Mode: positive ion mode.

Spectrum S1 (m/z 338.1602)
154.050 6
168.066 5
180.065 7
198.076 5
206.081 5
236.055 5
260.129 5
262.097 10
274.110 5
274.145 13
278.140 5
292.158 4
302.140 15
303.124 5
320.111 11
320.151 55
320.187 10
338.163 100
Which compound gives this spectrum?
Losses from the precursor: H2O to 320.151, 2 H2O to 302.140, CH2O2 + H2O to 274.145. Low-mass fragments fit 154.050 C7H8NO3+. No formula scored well. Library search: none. It comes off at 3.8 min.

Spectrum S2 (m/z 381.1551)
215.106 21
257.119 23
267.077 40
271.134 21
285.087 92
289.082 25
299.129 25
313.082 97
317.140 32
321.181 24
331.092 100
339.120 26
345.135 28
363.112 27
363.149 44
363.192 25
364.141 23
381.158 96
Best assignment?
Composition C19H25O8+; not identified further. This scan alone may not settle the call. It comes off at 4.0 min.

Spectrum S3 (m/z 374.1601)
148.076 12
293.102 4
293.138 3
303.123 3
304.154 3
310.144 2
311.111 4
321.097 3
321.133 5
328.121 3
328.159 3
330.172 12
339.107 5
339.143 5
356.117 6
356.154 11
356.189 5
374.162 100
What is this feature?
Ion formula probably C20H24NO6+. This scan alone may not settle the call. It comes off at 3.9 min.

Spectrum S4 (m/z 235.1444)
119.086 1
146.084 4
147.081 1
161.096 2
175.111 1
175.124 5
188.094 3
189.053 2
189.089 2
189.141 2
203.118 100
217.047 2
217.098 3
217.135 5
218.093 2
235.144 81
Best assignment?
Ion C13H19N2O2+, likely [M+H]+ of C13H18N2O2; structure open. It comes off at 3.8 min.
Fragment ions: 175.124 C11H15N2+ (loss of C2H4O2); 203.118 C12H15N2O+ (loss of CH4O); 235.144 precursor

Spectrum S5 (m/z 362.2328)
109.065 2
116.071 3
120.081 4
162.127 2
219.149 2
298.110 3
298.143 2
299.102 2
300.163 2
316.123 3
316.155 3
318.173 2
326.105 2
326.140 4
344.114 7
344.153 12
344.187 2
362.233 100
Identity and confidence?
Low-mass fragments fit 162.127 C11H16N+, 120.081 C8H10N+, 116.071 C5H10NO2+, 109.065 C7H9O+. No formula scored well. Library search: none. It comes off at 4.0 min.

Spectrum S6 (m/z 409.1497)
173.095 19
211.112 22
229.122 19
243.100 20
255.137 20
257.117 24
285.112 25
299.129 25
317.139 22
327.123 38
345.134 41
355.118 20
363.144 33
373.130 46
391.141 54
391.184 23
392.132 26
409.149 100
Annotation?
Composition C20H25O9+; not identified further. It comes off at 4.0 min.
Fragment ions: 173.095 C12H13O+; 211.112 C15H15O+; 229.122 C15H17O2+; 255.137 C17H19O2+; 257.117 C16H17O3+; 285.112 C17H17O4+; 299.129 C18H19O4+; 317.139 C18H21O5+ (loss of C2H4O4); 327.123 C19H19O5+ (loss of CH6O4); 345.134 C19H21O6+ (loss of CH2O2 + H2O); 355.118 C20H19O6+ (loss of 3 H2O); 363.144 C19H23O7+ (loss of CH2O2); 409.149 precursor

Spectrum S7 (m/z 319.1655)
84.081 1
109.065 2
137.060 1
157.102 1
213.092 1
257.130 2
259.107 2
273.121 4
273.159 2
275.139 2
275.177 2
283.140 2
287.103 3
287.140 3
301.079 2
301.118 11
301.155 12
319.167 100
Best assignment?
Ion C17H23N2O4+, likely [M+H]+ of C17H22N2O4; structure open. It comes off at 4.0 min.
Fragment ions: 84.081 C5H10N+; 109.065 C7H9O+; 137.060 C8H9O2+; 157.102 C12H13+; 213.092 C14H13O2+; 259.107 C14H15N2O3+ (loss of C3H8O); 273.159 C16H21N2O2+ (loss of CH2O2); 275.139 C15H19N2O3+ (loss of C2H4O); 287.140 C16H19N2O3+ (loss of CH4O); 301.155 C17H21N2O3+ (loss of H2O); 319.167 precursor

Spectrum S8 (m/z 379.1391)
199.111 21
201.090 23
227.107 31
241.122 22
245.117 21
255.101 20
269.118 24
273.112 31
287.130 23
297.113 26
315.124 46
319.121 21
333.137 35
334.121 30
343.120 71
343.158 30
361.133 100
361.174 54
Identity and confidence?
Composition C19H23O8+; not identified further. It comes off at 4.0 min.

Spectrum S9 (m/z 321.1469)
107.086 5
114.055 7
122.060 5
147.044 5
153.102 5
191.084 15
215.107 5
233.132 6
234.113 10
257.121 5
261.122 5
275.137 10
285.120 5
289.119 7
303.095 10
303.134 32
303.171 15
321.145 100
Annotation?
Probably not a sample metabolite as such: calcium adduct ion, CaC13H26N2O3Na+. It comes off at 3.8 min.

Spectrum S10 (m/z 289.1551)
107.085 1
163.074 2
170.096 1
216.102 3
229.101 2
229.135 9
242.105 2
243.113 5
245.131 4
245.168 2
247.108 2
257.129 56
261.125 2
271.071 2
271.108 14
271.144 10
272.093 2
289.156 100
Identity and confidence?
Tentatively COC(=O)c1ccc(C)cc1C1=NC(C)(C(C)C)C(=O)N1 (C16H20N2O3, [M+H]+). It comes off at 4.0 min.
Ranked candidates for C16H20N2O3 [M+H]+: COC(=O)c1ccc(C)cc1C1=NC(C)(C(C)C)C(=O)N1 (0.58); Imazamethabenz methyl (meta), COC(=O)c1cc(C)ccc1C1=NC(C)(C(C)C)C(=O)N1 (0.16); Rollipyrrole, C=CC1=C(C)C(=O)NC1(C=C1NC(=O)C(CC)=C1C)OC (0.06); CCC1=C(C)C(=O)NC1=Cc1[nH]c(C)c(C(=O)OC)c1C (0.04); not listed (0.16)
Fragment ions: 216.102 C13H14NO2+ (loss of C3H7NO); 229.135 C14H17N2O+ (loss of C2H4O2); 243.113 C14H15N2O2+ (loss of C2H6O); 257.129 C15H17N2O2+ (loss of CH4O); 271.144 C16H19N2O2+ (loss of H2O); 289.156 precursor

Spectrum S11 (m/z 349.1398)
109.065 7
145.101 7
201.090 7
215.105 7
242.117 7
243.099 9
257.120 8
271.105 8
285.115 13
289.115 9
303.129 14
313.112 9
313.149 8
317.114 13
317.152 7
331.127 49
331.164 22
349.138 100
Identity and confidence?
Ion formula probably C17H21N2O6+. It comes off at 4.1 min.

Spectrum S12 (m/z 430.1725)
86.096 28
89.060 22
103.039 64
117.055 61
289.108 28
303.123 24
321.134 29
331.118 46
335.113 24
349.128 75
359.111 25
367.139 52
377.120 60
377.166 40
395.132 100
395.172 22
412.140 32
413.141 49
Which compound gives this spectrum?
Ion formula probably C19H28NO10+. This scan alone may not settle the call. It comes off at 3.9 min.
Fragment ions: 89.060 C4H9O2+; 103.039 C4H7O3+; 117.055 C5H9O3+; 289.108 C16H17O5+; 303.123 C17H19O5+; 321.134 C17H21O6+; 331.118 C18H19O6+ (loss of CH9NO4); 335.113 C17H19O7+ (loss of C2H9NO3); 349.128 C18H21O7+ (loss of CH7NO3); 367.139 C18H23O8+ (loss of CH5NO2)

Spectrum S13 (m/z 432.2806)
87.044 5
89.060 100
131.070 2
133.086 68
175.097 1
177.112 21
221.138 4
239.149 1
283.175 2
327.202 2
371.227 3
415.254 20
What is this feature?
Likely Nonaethylene glycol, OCCOCCOCCOCCOCCOCCOCCOCCOCCO (C18H38O10, [M+NH4]+). Class: Organooxygen compounds. It comes off at 3.9 min.
Ranked candidates for C18H38O10 [M+NH4]+: Nonaethylene glycol, OCCOCCOCCOCCOCCOCCOCCOCCOCCO (0.88); not listed (0.12)
Fragment ions: 87.044 C4H7O2+; 89.060 C4H9O2+; 177.112 C8H17O4+; 415.254 C18H39O10+ (loss of NH3)

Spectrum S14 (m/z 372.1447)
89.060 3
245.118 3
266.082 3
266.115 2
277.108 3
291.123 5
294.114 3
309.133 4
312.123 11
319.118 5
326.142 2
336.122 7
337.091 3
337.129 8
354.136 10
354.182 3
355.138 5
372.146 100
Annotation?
Ion C20H22NO6+, likely [M+H]+ of C20H21NO6; structure open. It comes off at 3.8 min.
Fragment ions: 89.060 C4H9O2+; 245.118 C15H17O3+; 266.082 C16H12NO3+; 266.115 C14H18O5+•; 277.108 C15H17O5+ (loss of C5H5NO); 291.123 C16H19O5+ (loss of C4H3NO); 312.123 C18H18NO4+ (loss of C2H4O2); 319.118 C17H19O6+ (loss of C3H3N); 336.122 C20H18NO4+ (loss of 2 H2O); 372.146 precursor

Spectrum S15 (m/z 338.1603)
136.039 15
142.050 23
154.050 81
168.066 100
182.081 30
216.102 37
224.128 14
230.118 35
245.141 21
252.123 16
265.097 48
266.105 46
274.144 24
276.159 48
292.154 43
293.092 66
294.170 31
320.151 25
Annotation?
Losses from the precursor: CO2 to 294.170, CH2O2 to 292.154, CH2O2 + H2O to 274.144. Low-mass fragments fit 168.066 C8H10NO3+, 154.050 C7H8NO3+, 142.050 C6H8NO3+. No formula scored well. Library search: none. It comes off at 4.1 min.

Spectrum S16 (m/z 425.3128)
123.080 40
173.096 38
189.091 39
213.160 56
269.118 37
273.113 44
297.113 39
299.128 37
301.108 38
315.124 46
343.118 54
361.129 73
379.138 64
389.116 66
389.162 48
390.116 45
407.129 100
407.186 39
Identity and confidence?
Ion formula probably C22H41N4O4+. This scan alone may not settle the call. Some main peaks are unassigned, so the spectrum may be mixed. It comes off at 3.9 min.

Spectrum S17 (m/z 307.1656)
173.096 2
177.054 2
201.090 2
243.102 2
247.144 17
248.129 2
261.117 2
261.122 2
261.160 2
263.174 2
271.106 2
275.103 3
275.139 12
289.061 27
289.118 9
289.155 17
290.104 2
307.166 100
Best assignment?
Ion C16H23N2O4+, likely [M+H]+ of C16H22N2O4; structure open. It comes off at 3.9 min.
Ranked candidates for C16H22N2O4 [M+H]+: Diatretol, COC1(CC(C)C)NC(=O)C(O)(Cc2ccccc2)NC1=O (0.23); not listed (0.77)
Fragment ions: 173.096 C12H13O+; 177.054 C10H9O3+; 243.102 C15H15O3+ (loss of CH8N2O); 247.144 C14H19N2O2+ (loss of C2H4O2); 248.129 C14H18NO3+ (loss of C2H5NO); 261.160 C15H21N2O2+ (loss of CH2O2); 275.139 C15H19N2O3+ (loss of CH4O); 289.155 C16H21N2O3+ (loss of H2O); 307.166 precursor

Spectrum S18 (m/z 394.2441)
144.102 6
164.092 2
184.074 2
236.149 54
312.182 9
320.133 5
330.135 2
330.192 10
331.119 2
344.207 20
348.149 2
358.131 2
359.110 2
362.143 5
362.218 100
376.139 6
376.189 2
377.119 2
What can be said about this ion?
Ion C18H36NO8+, likely [M+H]+ of C18H35NO8; structure open. It comes off at 3.8 min.
Fragment ions: 144.102 C7H14NO2+; 236.149 C10H22NO5+; 330.192 C16H28NO6+ (loss of C2H8O2); 344.207 C17H30NO6+ (loss of CH6O2); 362.218 C17H32NO7+ (loss of CH4O)

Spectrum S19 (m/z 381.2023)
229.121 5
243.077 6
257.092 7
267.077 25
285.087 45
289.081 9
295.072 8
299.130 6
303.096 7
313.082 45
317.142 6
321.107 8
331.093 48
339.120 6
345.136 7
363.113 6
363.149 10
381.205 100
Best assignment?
No formula scored well. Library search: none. It comes off at 4.0 min.

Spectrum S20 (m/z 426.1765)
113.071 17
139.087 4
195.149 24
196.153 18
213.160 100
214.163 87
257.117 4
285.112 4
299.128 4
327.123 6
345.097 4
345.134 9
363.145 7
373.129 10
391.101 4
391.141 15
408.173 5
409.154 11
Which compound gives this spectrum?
Ion formula probably C20H28NO9+. Another ion of the same compound would help confirm this. Some main peaks are unassigned, so the spectrum may be mixed. It comes off at 3.9 min.

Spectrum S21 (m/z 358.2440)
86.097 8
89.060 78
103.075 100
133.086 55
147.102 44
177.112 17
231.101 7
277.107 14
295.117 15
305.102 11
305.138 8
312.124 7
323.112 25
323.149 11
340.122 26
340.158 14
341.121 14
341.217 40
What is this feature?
Tentatively COCCOCCOCCOCCOCCOCCOCCO or a related isomer (C15H32O8, [M+NH4]+). Class: Organooxygen compounds. It comes off at 4.0 min.
Ranked candidates for C15H32O8 [M+NH4]+: COCCOCCOCCOCCOCCOCCOCCO (0.40); not listed (0.60)
Fragment ions: 89.060 C4H9O2+; 103.075 C5H11O2+; 147.102 C7H15O3+; 177.112 C8H17O4+; 341.217 C15H33O8+ (loss of NH3)

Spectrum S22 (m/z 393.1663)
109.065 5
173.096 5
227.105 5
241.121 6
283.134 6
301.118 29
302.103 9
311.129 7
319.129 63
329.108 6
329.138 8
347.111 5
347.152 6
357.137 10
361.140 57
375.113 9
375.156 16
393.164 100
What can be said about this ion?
Ion formula probably C19H25N2O7+. This scan alone may not settle the call. It comes off at 3.8 min.
Fragment ions: 109.065 C7H9O+; 173.096 C12H13O+; 283.134 C18H19O3+; 301.118 C16H17N2O4+ (loss of C3H8O3); 302.103 C16H16NO5+ (loss of C3H9NO2); 319.129 C16H19N2O5+ (loss of C3H6O2); 361.140 C18H21N2O6+ (loss of CH4O); 375.156 C19H23N2O6+ (loss of H2O); 393.164 precursor

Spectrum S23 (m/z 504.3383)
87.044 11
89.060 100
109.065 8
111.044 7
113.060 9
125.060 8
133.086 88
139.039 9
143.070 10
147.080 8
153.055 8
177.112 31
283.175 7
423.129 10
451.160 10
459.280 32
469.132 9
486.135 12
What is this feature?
Ion formula probably C22H50NO11+. It comes off at 4.1 min.
Fragment ions: 87.044 C4H7O2+; 89.060 C4H9O2+; 109.065 C7H9O+; 111.044 C6H7O2+; 113.060 C6H9O2+; 125.060 C7H9O2+; 139.039 C7H7O3+; 143.070 C7H11O3+; 147.080 C10H11O+; 153.055 C8H9O3+; 177.112 C8H17O4+; 283.175 C12H27O7+; 459.280 C20H43O11+ (loss of C2H7N)

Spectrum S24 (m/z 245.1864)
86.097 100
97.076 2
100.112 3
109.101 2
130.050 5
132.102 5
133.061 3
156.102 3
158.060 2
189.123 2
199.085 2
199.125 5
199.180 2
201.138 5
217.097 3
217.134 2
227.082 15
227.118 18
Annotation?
Ion C12H25N2O3+, likely [M+H]+ of C12H24N2O3; structure open. Class: Carboxylic acids and derivatives. It comes off at 3.9 min.
Ranked candidates for C12H24N2O3 [M+H]+: Leucylleucine, CC(C)CC(N)C(=O)NC(CC(C)C)C(=O)O (0.30); H-Leu-Ile-OH, CCC(C)C(NC(=O)C(N)CC(C)C)C(=O)O (0.04); H-Ile-Leu-OH, CCC(C)C(N)C(=O)NC(CC(C)C)C(=O)O (0.03); not listed (0.63)
Fragment ions: 86.097 C5H12N+; 130.050 C5H8NO3+; 132.102 C6H14NO2+

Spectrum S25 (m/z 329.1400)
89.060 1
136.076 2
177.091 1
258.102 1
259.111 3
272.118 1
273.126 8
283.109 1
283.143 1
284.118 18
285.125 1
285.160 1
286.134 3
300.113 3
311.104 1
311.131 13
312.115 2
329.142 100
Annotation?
Losses from the precursor: HNCO to 286.134, CH3NO to 284.118. Low-mass fragments fit 136.076 C8H10NO+. No formula scored well. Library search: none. It comes off at 4.0 min.

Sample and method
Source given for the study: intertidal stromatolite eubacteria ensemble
Acquired on: Q Exactive
This injection: material: pool water (dissolved organic matter); site: S5; setting: stromatolite barrage pool; method: C18 reverse phase, positive ESI, Q Exactive
Data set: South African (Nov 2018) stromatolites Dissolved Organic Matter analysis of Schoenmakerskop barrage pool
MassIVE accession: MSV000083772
